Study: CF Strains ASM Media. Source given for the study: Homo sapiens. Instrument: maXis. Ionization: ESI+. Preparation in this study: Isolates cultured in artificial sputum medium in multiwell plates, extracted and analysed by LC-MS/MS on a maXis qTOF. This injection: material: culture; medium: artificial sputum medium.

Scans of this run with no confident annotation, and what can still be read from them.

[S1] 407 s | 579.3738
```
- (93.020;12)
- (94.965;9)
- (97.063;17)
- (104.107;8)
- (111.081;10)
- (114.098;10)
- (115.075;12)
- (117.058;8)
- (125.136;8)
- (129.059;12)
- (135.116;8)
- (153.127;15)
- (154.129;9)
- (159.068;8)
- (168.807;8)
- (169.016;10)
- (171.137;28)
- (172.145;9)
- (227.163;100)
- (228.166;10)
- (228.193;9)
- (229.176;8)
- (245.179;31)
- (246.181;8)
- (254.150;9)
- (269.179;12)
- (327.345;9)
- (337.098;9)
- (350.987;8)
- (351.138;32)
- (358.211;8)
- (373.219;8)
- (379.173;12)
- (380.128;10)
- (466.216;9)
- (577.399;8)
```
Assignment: By mass alone: 111.081 C7H11O+, 104.107 C5H14NO+. No confident formula. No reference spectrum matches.

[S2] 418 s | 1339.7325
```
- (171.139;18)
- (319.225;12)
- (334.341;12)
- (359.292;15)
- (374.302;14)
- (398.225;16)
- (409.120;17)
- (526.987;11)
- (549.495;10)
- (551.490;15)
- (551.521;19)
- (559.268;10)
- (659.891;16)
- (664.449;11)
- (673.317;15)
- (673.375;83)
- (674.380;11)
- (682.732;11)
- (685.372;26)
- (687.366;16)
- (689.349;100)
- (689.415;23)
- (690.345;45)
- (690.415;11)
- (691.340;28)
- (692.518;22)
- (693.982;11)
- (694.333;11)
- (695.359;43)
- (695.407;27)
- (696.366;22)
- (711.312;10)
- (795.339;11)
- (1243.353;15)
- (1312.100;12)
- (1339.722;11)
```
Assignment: Best ion formula, uncertain: C64H116KO26+. This ion alone may not settle the call. Much of the strong signal is not assigned to this ion.

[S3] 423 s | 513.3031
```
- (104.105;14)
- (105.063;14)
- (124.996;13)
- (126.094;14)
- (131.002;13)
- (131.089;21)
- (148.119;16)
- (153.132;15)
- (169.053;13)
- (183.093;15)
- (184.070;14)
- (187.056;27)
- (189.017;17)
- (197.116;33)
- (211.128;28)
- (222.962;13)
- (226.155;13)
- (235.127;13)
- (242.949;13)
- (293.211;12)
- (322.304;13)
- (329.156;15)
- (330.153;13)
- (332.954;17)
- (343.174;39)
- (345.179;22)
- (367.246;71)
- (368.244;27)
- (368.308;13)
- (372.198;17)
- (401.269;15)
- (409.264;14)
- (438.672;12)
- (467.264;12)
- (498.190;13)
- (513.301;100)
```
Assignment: Precursor loses C2H6O to 467.264, C6H10O4 to 367.246. No confident formula. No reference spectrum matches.

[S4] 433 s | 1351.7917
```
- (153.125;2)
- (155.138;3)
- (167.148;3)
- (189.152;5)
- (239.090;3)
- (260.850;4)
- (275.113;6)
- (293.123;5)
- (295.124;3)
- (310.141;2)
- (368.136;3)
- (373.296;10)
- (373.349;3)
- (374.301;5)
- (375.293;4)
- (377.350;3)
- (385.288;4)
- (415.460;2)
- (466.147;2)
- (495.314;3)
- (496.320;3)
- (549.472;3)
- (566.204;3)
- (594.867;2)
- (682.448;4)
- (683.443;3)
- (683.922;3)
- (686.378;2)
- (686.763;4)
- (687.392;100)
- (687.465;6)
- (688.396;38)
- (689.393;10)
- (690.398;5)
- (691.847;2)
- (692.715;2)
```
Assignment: Best ion formula, uncertain: C66H120NaO26+. This ion alone may not settle the call. Much of the strong signal is not assigned to this ion.

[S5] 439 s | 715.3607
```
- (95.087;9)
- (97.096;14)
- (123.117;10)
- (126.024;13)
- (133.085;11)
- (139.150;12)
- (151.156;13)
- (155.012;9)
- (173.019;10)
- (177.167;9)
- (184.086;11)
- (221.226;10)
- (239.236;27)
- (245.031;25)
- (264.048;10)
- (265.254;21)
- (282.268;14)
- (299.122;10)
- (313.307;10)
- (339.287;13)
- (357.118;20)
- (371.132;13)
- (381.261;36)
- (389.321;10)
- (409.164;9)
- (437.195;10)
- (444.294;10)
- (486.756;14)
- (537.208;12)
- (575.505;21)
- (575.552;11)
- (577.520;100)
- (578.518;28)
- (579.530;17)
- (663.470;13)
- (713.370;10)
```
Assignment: By mass alone: 123.117 C9H15+, 95.087 C7H11+. No confident formula. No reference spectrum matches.

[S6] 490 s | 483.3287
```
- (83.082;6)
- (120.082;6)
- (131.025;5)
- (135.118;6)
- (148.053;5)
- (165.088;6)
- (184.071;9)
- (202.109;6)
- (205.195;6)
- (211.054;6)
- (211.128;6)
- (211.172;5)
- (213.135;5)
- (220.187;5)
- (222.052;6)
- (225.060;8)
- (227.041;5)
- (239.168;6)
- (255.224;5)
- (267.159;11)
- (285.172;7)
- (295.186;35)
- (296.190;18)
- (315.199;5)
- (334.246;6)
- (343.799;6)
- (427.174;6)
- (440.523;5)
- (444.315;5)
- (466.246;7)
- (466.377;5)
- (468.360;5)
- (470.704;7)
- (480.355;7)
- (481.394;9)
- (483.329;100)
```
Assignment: By mass alone: 135.118 C10H15+, 120.082 C8H10N+. No confident formula. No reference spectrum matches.
